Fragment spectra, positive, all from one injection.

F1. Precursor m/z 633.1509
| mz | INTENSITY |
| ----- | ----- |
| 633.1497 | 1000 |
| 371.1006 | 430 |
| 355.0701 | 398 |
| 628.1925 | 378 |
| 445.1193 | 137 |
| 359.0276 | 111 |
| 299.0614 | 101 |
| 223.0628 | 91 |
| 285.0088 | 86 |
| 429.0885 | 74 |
Likely siloxane background ion. RT 3.9 min.

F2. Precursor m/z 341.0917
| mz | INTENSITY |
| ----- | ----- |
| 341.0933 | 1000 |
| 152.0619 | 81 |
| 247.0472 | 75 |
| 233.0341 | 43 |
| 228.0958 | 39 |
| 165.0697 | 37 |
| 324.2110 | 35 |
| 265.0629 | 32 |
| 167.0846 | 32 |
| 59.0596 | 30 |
Fragments with one fitting formula: 59.0596 C2H7N2+. Formula candidates: C13H17N4O5S+, score 0.27. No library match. RT 4.1 min.

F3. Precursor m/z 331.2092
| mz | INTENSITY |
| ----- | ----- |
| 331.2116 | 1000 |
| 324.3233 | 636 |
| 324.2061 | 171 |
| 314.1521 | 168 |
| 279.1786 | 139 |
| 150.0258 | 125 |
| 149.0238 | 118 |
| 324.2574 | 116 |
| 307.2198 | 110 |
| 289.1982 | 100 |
Mass differences fit C2H2O to 289.1982. Formula: undetermined. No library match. RT 4.3 min.

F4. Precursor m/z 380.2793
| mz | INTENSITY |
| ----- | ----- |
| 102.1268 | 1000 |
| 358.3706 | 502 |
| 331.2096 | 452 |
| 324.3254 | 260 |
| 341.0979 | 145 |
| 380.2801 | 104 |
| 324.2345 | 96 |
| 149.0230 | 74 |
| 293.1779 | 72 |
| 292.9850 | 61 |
Ion formula probably C22H38NO4+. Some main peaks are unassigned, so the spectrum may be mixed. RT 4.3 min.

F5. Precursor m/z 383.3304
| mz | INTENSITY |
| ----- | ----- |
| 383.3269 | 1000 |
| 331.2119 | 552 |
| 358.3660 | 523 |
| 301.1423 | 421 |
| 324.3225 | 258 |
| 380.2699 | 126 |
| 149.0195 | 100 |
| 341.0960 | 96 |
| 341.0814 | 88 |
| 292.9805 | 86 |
Ion formula probably C27H43O+. This spectrum alone may not be enough to confirm it. Some main peaks are unassigned, so the spectrum may be mixed. RT 4.3 min.

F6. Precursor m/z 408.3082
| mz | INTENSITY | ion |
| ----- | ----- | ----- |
| 149.0222 | 1000 | C8H5O3+ |
| 391.2833 | 535 | C24H39O4+ (NH3 lost) |
| 167.0315 | 187 |  |
| 279.1583 | 106 | C16H23O4+ |
Likely formula C24H38O4 ([M+NH4]+, ion C24H42NO4+). Likely class: Benzene and substituted derivatives. RT 4.3 min.
Possible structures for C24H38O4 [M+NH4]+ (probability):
- Bis(2-ethylhexyl) terephthalate, CCCCC(CC)COC(=O)c1ccc(C(=O)OCC(CC)CCCC)cc1: 0.30
- bis(2-ethylhexyl) benzene-1,3-dicarboxylate, CCCCC(CC)COC(=O)c1cccc(C(=O)OCC(CC)CCCC)c1: 0.09
- dioctyl benzene-1,4-dicarboxylate, CCCCCCCCOC(=O)c1ccc(C(=O)OCCCCCCCC)cc1: 0.06
- bis(6-methylheptyl) benzene-1,3-dicarboxylate, CC(C)CCCCCOC(=O)c1cccc(C(=O)OCCCCCC(C)C)c1: 0.04
- dioctyl benzene-1,3-dicarboxylate, CCCCCCCCOC(=O)c1cccc(C(=O)OCCCCCCCC)c1: 0.04
- not listed: 0.47

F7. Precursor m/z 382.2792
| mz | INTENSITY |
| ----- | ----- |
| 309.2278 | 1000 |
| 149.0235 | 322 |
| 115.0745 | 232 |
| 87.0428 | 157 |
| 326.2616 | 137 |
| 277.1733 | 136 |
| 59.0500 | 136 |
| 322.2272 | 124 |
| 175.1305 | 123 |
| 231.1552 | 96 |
Fragments with one fitting formula: 87.0428 C4H7O2+, 59.0500 C3H7O+. Formula: undetermined. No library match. RT 4.4 min.

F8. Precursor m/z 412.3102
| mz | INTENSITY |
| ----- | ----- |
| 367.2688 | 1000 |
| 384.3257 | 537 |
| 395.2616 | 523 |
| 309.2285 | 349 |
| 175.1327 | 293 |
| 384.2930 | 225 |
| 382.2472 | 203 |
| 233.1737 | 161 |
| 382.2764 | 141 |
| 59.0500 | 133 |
Fragments with one fitting formula: 59.0500 C3H7O+. Formula: undetermined. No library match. RT 4.4 min.

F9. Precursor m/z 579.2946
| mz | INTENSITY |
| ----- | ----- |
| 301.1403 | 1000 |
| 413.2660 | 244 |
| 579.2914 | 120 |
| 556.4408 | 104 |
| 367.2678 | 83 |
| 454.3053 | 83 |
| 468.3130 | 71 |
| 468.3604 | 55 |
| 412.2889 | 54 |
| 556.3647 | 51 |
Ion formula probably C32H44NaO8+. A better scan would help confirm this. RT 4.4 min.

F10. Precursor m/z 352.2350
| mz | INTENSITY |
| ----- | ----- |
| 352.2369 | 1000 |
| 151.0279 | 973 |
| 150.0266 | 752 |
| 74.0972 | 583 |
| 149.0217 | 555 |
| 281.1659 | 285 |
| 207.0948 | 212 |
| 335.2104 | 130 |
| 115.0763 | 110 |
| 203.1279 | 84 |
Fragments with one fitting formula: 115.0763 C6H11O2+, 74.0972 C4H12N+. Formula: undetermined. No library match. RT 4.4 min.

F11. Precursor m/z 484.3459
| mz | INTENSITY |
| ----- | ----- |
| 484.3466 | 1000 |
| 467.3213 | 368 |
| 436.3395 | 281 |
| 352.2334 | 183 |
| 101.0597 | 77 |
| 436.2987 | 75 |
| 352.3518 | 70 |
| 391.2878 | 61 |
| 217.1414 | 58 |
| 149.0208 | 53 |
Mass differences fit CH4S to 436.3395. Formula: undetermined. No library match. RT 4.4 min.

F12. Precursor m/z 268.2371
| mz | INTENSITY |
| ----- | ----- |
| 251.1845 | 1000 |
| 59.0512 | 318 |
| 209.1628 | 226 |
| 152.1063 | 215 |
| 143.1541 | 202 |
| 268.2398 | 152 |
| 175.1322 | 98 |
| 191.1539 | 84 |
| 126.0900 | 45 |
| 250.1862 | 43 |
Mass differences fit C3H9N to 209.1628. Fragments with one fitting formula: 143.1541 C8H19N2+. Formula: undetermined. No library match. RT 4.5 min.

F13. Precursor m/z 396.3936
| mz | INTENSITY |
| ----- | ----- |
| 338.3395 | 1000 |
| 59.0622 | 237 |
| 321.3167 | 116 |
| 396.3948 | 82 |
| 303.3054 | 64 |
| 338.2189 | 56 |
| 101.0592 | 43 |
Formula candidates: C24H50N3O+, score 0.29. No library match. RT 4.5 min.

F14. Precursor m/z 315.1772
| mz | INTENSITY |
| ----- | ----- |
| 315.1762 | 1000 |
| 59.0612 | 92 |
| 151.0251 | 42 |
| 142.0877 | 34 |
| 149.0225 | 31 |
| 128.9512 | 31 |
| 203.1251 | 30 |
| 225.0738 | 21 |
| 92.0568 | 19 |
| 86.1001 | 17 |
Fragments with one fitting formula: 59.0612 C2H7N2+. Formula: undetermined. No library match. RT 4.7 min.

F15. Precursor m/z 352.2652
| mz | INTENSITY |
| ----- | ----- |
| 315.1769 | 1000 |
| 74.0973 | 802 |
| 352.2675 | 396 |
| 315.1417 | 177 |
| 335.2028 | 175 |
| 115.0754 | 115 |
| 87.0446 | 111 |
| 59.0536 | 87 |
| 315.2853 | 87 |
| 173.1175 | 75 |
Fragments with one fitting formula: 87.0446 C4H7O2+, 74.0973 C4H12N+. Formula: undetermined. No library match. RT 4.7 min.

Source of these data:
Source: Mus musculus
Run type: standard
Material: lipid standards
Method: QTOF positive mode
Dataset: Metabolomics Workbench ST000681 - GNPS - Retinal tissue knockout to study efflux of cholesterol (AGCA1/G1 double KO - TY and LysM cre)
Tags: Metabolomics Workbench, ST000681, MS analysis
